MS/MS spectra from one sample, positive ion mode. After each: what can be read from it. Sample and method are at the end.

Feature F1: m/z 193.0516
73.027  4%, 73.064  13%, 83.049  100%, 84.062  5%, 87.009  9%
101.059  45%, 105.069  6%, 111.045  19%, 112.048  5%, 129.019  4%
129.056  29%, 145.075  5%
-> Ion formula probably C7H13O4S+. tR 1.3 min.

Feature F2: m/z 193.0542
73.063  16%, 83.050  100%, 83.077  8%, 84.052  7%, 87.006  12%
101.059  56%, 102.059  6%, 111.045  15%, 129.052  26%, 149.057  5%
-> Ion formula probably C7H13O4S+. tR 1.4 min.

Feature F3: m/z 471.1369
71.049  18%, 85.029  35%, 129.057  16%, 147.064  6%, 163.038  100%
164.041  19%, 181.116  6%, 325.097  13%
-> Likely metal adduct ion. tR 5.7 min.

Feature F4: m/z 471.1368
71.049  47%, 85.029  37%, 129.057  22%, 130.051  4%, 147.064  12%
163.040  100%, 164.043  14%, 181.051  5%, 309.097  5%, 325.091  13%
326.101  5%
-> Likely metal adduct ion. tR 5.7 min.

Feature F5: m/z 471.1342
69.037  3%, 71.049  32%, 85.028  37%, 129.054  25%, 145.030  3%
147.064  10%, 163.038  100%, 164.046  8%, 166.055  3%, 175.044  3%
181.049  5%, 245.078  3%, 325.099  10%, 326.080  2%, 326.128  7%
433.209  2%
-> Likely metal adduct ion. tR 5.9 min.

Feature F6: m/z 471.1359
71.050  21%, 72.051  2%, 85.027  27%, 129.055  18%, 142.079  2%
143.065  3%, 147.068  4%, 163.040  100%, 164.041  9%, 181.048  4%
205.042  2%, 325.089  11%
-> Likely metal adduct ion. tR 5.9 min.

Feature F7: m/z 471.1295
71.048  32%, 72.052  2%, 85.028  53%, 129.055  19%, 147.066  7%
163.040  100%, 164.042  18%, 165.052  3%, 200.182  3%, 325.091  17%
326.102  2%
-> Likely metal adduct ion. tR 6.0 min.

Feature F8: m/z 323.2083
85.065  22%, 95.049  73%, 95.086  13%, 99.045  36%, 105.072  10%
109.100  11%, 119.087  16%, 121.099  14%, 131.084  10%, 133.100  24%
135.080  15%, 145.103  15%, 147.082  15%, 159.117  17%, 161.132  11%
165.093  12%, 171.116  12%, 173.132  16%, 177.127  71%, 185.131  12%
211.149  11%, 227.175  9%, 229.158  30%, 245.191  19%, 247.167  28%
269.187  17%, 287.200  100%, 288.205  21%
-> Ion formula probably C16H27N4O3+. The call may need more than this one scan. tR 10.0 min.

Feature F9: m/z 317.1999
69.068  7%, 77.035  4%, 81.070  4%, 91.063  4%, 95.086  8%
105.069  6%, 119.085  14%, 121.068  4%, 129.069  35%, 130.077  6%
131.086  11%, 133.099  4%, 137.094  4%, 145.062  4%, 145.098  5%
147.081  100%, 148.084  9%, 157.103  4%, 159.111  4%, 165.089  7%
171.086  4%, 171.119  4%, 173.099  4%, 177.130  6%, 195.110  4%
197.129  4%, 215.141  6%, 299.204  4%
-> Ion formula probably C22H25N2+. A better scan would help confirm this. Some main peaks are unassigned, so the spectrum may be mixed. tR 10.1 min.

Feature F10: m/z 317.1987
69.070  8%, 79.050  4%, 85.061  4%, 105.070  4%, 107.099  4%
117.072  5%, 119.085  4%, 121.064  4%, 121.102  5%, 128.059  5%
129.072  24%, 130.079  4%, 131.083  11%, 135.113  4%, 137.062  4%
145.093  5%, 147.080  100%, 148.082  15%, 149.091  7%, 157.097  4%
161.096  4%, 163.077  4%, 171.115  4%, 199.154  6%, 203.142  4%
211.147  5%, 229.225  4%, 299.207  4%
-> Ion formula probably C22H25N2+. A better scan would help confirm this. Some main peaks are unassigned, so the spectrum may be mixed. tR 10.1 min.

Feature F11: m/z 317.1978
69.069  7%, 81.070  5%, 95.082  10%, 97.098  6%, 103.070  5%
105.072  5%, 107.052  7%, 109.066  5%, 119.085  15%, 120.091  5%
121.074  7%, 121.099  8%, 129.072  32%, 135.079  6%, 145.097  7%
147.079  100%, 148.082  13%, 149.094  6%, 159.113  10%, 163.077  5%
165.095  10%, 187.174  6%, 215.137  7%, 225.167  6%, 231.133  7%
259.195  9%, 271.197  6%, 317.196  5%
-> Ion formula probably C22H25N2+. A better scan would help confirm this. Some main peaks are unassigned, so the spectrum may be mixed. tR 10.1 min.

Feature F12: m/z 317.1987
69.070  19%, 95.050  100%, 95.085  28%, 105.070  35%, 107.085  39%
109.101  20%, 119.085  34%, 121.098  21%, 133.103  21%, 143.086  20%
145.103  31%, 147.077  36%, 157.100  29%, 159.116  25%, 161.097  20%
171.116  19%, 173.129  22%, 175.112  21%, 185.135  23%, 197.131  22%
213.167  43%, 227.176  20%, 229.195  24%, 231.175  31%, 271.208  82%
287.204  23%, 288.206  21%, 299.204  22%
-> Ion formula probably C22H25N2+. A better scan would help confirm this. tR 10.3 min.

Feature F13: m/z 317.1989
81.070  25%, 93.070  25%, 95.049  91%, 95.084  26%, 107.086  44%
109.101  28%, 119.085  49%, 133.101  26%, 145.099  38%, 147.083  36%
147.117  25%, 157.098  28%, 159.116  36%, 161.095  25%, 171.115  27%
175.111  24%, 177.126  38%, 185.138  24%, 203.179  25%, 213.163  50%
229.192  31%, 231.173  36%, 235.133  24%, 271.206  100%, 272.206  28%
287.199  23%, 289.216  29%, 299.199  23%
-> Ion formula probably C22H25N2+. A better scan would help confirm this. tR 10.3 min.

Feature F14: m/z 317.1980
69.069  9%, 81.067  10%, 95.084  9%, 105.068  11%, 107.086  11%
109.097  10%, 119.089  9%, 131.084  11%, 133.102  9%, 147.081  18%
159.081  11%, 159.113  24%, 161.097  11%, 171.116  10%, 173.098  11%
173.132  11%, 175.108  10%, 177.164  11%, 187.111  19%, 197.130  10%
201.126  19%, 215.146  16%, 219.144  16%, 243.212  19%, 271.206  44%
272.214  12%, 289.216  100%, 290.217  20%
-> Ion formula probably C16H29O6+. The call may need more than this one scan. Some main peaks are unassigned, so the spectrum may be mixed. tR 11.0 min.

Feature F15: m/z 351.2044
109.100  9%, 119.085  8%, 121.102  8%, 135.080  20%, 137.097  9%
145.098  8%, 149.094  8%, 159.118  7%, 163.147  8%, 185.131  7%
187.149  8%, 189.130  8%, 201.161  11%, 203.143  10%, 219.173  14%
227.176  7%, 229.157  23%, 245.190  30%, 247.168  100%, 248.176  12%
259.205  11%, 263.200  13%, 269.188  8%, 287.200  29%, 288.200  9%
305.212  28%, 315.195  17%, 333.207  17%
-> Ion formula probably C22H27N2O2+. A better scan would help confirm this. tR 11.4 min.

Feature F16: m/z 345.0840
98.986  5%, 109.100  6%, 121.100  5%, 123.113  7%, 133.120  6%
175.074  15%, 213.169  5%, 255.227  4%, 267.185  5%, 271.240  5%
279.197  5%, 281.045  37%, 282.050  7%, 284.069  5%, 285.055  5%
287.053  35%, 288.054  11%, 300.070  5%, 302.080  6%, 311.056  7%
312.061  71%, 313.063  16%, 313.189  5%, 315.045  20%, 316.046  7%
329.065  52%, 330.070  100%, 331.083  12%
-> Likely metal adduct ion. tR 12.8 min.

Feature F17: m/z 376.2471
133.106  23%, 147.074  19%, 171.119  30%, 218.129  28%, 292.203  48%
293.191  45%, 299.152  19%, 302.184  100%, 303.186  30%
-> Ion formula probably C22H34NO4+. A better scan would help confirm this. tR 12.8 min.

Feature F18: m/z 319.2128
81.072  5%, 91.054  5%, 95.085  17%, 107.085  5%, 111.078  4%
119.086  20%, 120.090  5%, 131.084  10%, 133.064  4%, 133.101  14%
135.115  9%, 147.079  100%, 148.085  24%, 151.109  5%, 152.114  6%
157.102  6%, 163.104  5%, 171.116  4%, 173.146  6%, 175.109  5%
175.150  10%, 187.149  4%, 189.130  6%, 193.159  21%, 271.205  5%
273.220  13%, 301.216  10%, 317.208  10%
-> Ion formula probably C16H31O6+. The call may need more than this one scan. tR 13.1 min.

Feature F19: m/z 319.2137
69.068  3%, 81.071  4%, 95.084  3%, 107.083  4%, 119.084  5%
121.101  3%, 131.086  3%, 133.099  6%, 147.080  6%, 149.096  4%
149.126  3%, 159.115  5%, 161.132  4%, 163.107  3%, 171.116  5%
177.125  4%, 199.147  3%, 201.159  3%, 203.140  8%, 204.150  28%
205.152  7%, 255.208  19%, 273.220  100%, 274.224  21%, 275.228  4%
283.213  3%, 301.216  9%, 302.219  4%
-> Ion formula probably C16H31O6+. The call may need more than this one scan. Some main peaks are unassigned, so the spectrum may be mixed. tR 16.0 min.

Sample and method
Species: Eremophila macmillaniana
Mass spectrometer: micrOTOF-Q II
Study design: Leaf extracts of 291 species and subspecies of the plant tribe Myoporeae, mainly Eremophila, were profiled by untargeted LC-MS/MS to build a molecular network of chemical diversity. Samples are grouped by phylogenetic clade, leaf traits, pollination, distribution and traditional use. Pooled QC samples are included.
Run details: phylogenetic clade: h11; material: leaf extract; setting: eremean
Title: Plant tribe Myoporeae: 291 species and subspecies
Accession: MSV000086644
